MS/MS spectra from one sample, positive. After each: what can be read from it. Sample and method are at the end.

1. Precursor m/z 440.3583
422.3828 (22)
399.0759 (21)
283.1755 (42) C12H27O7+
177.1123 (20) C8H17O4+
149.0237 (32)
133.0861 (62) C6H13O3+
119.0857 (21) C9H11+
109.1014 (35) C8H13+
107.0855 (27) C8H11+
105.0700 (18) C8H9+
95.0856 (28) C7H11+
95.0492 (17) C6H7O+
89.0598 (100) C4H9O2+
81.0701 (25) C6H9+
Assignment: Ion formula probably C22H50NO7+. Estimated probability 0.63. Observed at 10.4 min.
Candidates for C22H46O7 [M+NH4]+, with the chance of each: CCCCCCCCCCOCCOCCOCCOCCOCCOCCO, p=37%; something else, p=63%

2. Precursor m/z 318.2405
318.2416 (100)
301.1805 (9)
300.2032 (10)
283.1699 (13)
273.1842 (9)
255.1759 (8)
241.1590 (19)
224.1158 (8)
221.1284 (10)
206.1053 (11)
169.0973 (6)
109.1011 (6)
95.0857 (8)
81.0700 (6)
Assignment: Composition C18H33NNaO2+; not identified further. This ion alone may not settle the call. Observed at 10.4 min.

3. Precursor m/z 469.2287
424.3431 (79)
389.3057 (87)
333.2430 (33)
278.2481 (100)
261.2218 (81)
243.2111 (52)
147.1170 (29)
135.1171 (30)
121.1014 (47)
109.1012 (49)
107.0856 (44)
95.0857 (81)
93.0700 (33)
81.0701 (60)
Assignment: By mass alone: 147.1170 C11H15+, 135.1171 C10H15+, 121.1014 C9H13+, 109.1012 C8H13+, 107.0856 C8H11+, 95.0857 C7H11+, 93.0700 C7H9+, 81.0701 C6H9+. No formula scored well. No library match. Observed at 10.4 min.

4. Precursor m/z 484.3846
467.3582 (11) C24H51O8+ loss of NH3
327.2016 (9) C14H31O8+
273.2426 (4)
229.2164 (6) C14H29O2+
177.1123 (14) C8H17O4+
133.0860 (54) C6H13O3+
117.0910 (5) C6H13O2+
89.0598 (100) C4H9O2+
85.1013 (23) C6H13+
Assignment: Tentatively CCCCCCCCCCOCCOCCOCCOCCOCCOCCOCCO or a related isomer (C24H50O8, [M+NH4]+). Likely class: Organooxygen compounds. Estimated probability 0.66. Observed at 10.4 min.
Candidates for C24H50O8 [M+NH4]+, with the chance of each: CCCCCCCCCCOCCOCCOCCOCCOCCOCCOCCO, p=66%; something else, p=34%

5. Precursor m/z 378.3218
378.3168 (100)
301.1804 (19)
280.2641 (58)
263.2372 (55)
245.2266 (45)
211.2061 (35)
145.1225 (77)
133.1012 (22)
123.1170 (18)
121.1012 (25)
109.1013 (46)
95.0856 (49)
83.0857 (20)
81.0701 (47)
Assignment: Formula candidates: C20H44NO5+ (score 0.66, explains 87%). Assuming C20H44NO5+: main product ions: 280.2641 C18H34NO+, 263.2372 C18H31O+, 245.2266 C18H29+, 145.1225 C8H17O2+, 133.1012 C10H13+, 123.1170 C9H15+, 121.1012 C9H13+, 109.1013 C8H13+, 95.0856 C7H11+, 83.0857 C6H11+, 81.0701 C6H9+. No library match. Observed at 10.4 min.

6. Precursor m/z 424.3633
424.3640 (19) precursor
379.3058 (42) C20H43O6+ loss of C2H7N
239.1491 (100) C10H23O6+
195.1228 (6) C8H19O5+
177.1123 (14)
151.0966 (8) C6H15O4+
133.0860 (79)
89.0598 (96)
85.1014 (12) C6H13+
Assignment: Tentatively Laureth-5, CCCCCCCCCCCCOCCOCCOCCOCCOCCO or a related isomer (C22H46O6, [M+NH4]+). Estimated probability 0.69. Observed at 10.4 min.
Candidates for C22H46O6 [M+NH4]+, with the chance of each: Laureth-5, CCCCCCCCCCCCOCCOCCOCCOCCOCCO, p=69%; CCCCCCCC(C)CCCOCCOCCOCCOCCOCCO, p=3%; CCCCCCCCC(C)CCOCCOCCOCCOCCOCCO, p=3%; something else, p=25%

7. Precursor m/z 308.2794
291.2531 (23) C16H35O4+ loss of NH3
151.0965 (72) C6H15O4+
133.0859 (32)
107.0703 (5) C4H11O3+
89.0598 (100)
85.1013 (24) C6H13+
Assignment: Tentatively 2-[2-(2-decoxyethoxy)ethoxy]ethanol, CCCCCCCCCCOCCOCCOCCO or a related isomer (C16H34O4, [M+NH4]+). Likely class: Organooxygen compounds. Estimated probability 0.56. Observed at 10.4 min.
Candidates for C16H34O4 [M+NH4]+, with the chance of each: 2-[2-(2-decoxyethoxy)ethoxy]ethanol, CCCCCCCCCCOCCOCCOCCO, p=56%; 2-[2-[2-(8-methylnonoxy)ethoxy]ethoxy]ethanol, CC(C)CCCCCCCOCCOCCOCCO, p=11%; something else, p=33%

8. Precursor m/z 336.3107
291.2533 (15) C16H35O4+ loss of C2H7N
196.1263 (8)
195.1228 (10)
151.0967 (28) C6H15O4+
134.0894 (11)
133.0860 (31)
107.0704 (5) C4H11O3+
90.0631 (22)
89.0598 (100)
86.1046 (7)
85.1014 (19) C6H13+
Assignment: Likely Triethylene Glycol Monododecyl Ether, CCCCCCCCCCCCOCCOCCOCCO or a close isomer (C18H38O4, [M+NH4]+). Estimated probability 0.78. Observed at 10.5 min.
Candidates for C18H38O4 [M+NH4]+, with the chance of each: Triethylene Glycol Monododecyl Ether, CCCCCCCCCCCCOCCOCCOCCO, p=31%; something else, p=69%

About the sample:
Source given for the study: environmental samples
Instrument: Q Exactive
Study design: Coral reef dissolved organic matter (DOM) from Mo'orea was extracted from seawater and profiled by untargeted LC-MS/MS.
Setting: coral reef, Mo'orea
Material: seawater DOM (PPL extract)
Method: Q Exactive LC-MS/MS, PPL extract
Dataset: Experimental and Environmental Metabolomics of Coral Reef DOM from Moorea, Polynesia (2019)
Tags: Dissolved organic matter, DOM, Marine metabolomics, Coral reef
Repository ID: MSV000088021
